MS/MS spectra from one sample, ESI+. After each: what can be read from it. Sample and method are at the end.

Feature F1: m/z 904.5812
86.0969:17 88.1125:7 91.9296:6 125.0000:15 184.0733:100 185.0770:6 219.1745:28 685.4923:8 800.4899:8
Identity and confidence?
By mass alone: 88.1125 C5H14N+, 86.0969 C5H12N+. No confident formula. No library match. Elutes at 3.5 min.

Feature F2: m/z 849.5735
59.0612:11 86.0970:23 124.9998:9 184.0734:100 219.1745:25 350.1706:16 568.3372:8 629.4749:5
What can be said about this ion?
By mass alone: 86.0970 C5H12N+, 59.0612 C2H7N2+. No confident formula. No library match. Elutes at 3.5 min.

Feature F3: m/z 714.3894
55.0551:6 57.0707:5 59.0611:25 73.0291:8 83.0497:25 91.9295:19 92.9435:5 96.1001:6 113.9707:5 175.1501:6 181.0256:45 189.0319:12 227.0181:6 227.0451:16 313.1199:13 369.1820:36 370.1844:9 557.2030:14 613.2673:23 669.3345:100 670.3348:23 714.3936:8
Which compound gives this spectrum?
Neutral losses: C2H7N to 669.3345. By mass alone: 73.0291 C3H5O2+, 59.0611 C2H7N2+, 57.0707 C4H9+, 55.0551 C4H7+. No confident formula. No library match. Elutes at 3.6 min.

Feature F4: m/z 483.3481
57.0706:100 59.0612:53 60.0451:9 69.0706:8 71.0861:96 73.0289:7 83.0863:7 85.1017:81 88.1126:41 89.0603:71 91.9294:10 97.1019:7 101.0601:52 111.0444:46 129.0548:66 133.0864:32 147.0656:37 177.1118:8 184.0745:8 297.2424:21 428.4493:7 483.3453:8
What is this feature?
By mass alone: 97.1019 C7H13+, 89.0603 C4H9O2+, 88.1126 C5H14N+, 85.1017 C6H13+, 83.0863 C6H11+, 73.0289 C3H5O2+, 71.0861 C5H11+, 69.0706 C5H9+, 60.0451 C2H6NO+, 59.0612 C2H7N2+, 57.0706 C4H9+. Commonly read as 89.0603 (polyethylene glycol unit), though other structures fit. No confident formula. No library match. Elutes at 3.7 min.

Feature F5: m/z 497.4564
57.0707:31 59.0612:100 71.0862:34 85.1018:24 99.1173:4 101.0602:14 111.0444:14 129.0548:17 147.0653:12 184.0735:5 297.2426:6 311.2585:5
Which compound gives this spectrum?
Composition C31H61O4+; not identified further. Likely class: Fatty Acyls. (p = 0.95). Elutes at 3.7 min.
Assigned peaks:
  57.0707 C4H9+
  71.0862 C5H11+
  85.1018 C6H13+
  99.1173 C7H15+
  101.0602 C5H9O2+
  111.0444 C6H7O2+
  129.0548 C6H9O3+
  147.0653 C6H11O4+
  297.2426 C18H33O3+
  311.2585 C19H35O3+ loss of C12H26O

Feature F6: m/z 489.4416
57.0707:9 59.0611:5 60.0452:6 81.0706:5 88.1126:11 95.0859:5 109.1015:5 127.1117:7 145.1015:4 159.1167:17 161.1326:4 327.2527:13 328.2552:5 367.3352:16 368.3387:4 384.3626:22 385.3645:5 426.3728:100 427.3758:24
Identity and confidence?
By mass alone: 109.1015 C8H13+, 88.1126 C5H14N+, 60.0452 C2H6NO+, 59.0611 C2H7N2+, 57.0707 C4H9+. Ranked ion formulas (unconfirmed): C31H57N2O2+ (80% of fragment height). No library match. Elutes at 3.7 min.

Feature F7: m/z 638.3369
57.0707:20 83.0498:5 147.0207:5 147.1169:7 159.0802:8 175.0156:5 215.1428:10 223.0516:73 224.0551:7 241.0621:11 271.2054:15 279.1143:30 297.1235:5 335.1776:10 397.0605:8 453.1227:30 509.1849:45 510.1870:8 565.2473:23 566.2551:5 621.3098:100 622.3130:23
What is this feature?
Tentatively CC(C)(C)c1ccc(OP2OCC3(CO2)COP(=O)(Oc2ccc(C(C)(C)C)cc2C(C)(C)C)OC3)c(C(C)(C)C)c1 (C33H50O7P2, [M+NH4]+). (p = 0.55). Elutes at 3.7 min.
Candidates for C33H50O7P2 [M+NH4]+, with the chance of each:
  CC(C)(C)c1ccc(OP2OCC3(CO2)COP(=O)(Oc2ccc(C(C)(C)C)cc2C(C)(C)C)OC3)c(C(C)(C)C)c1 0.55
  none of these 0.45
Assigned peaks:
  57.0707 C4H9+
  83.0498 C5H7O+
  147.0207 C5H8O3P+
  147.1169 C11H15+
  159.0802 C11H11O+
  175.0156 C6H8O4P+
  215.1428 C15H19O+
  241.0621 C11H14O4P+
  271.2054 C19H27O+
  397.0605 C17H19O7P2+
  453.1227 C21H27O7P2+ loss of C12H27N
  509.1849 C25H35O7P2+ loss of C8H19N
  565.2473 C29H43O7P2+ loss of C4H11N
  621.3098 C33H51O7P2+ loss of NH3

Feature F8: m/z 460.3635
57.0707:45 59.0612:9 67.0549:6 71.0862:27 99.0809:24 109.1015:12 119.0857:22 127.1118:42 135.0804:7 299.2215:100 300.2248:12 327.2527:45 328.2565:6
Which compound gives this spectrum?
Tentative composition C25H50NO6+. Elutes at 3.7 min.
Assigned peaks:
  57.0707 C4H9+
  67.0549 C5H7+
  71.0862 C5H11+
  99.0809 C6H11O+
  109.1015 C8H13+
  119.0857 C9H11+
  127.1118 C8H15O+
  135.0804 C9H11O+
  299.2215 C17H31O4+ loss of C8H19NO2
  327.2527 C19H35O4+ loss of C6H15NO2

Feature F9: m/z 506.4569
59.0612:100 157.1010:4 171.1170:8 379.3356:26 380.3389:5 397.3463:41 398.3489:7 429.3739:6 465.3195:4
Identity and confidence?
By mass alone: 171.1170 C13H15+, 59.0612 C2H7N2+. No confident formula. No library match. Elutes at 3.8 min.

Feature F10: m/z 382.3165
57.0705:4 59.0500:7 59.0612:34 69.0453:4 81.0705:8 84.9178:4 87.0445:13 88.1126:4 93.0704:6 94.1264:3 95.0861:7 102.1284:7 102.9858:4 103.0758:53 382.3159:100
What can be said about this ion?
By mass alone: 102.1284 C6H16N+, 95.0861 C7H11+, 93.0704 C7H9+, 88.1126 C5H14N+, 87.0445 C4H7O2+, 81.0705 C6H9+, 69.0453 C3H5N2+, 59.0612 C2H7N2+, 59.0500 C3H7O+, 57.0705 C4H9+. Ranked ion formulas (unconfirmed): C20H40N5O2+ (86% of fragment height). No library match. Elutes at 3.8 min.

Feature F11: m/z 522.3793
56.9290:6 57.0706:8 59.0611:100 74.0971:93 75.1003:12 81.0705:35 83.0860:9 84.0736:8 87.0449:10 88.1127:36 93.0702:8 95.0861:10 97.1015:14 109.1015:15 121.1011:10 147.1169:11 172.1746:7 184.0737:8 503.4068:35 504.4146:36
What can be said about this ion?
By mass alone: 147.1169 C11H15+, 121.1011 C9H13+, 109.1015 C8H13+, 97.1015 C7H13+, 95.0861 C7H11+, 93.0702 C7H9+, 88.1127 C5H14N+, 87.0449 C4H7O2+, 83.0860 C6H11+, 81.0705 C6H9+, 74.0971 C4H12N+, 59.0611 C2H7N2+, 57.0706 C4H9+. No confident formula. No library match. Elutes at 3.9 min.

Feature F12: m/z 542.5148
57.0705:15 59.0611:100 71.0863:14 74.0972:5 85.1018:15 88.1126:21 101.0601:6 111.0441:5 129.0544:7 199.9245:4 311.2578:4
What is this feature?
By mass alone: 88.1126 C5H14N+, 85.1018 C6H13+, 74.0972 C4H12N+, 71.0863 C5H11+, 59.0611 C2H7N2+, 57.0705 C4H9+. No confident formula. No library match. Elutes at 3.9 min.

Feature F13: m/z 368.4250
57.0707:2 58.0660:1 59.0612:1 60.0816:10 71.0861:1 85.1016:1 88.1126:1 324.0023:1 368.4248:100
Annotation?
[M]+ of C25H54N; probably docosyl(trimethyl)azanium, CCCCCCCCCCCCCCCCCCCCCC[N+](C)(C)C or a near isomer. (p = 0.77). Elutes at 3.9 min.
Candidates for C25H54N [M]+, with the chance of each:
  docosyl(trimethyl)azanium, CCCCCCCCCCCCCCCCCCCCCC[N+](C)(C)C 0.77
  none of these 0.23
Assigned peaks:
  57.0707 C4H9+
  58.0660 C3H8N+
  60.0816 C3H10N+
  71.0861 C5H11+
  85.1016 C6H13+
  88.1126 C5H14N+
  368.4248 C25H54N+ precursor

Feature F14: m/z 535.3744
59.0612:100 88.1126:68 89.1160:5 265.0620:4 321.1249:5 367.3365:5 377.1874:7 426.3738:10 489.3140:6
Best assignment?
Tentative composition C30H51N2O6+. Another ion of the same compound would help confirm this. (p = 0.66). Elutes at 3.9 min.
Assigned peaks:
  59.0612 C2H7N2+
  88.1126 C5H14N+
  367.3365 C27H43+ loss of C3H8N2O6
  426.3738 C29H48NO+ loss of CH3NO5

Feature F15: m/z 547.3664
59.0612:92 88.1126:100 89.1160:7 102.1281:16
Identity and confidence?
By mass alone: 102.1281 C6H16N+, 88.1126 C5H14N+, 59.0612 C2H7N2+. No confident formula. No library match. Elutes at 4.0 min.

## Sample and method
Species: Homo sapiens
Extract: chloroform/methanol (2:1)
Material: plasma
Project: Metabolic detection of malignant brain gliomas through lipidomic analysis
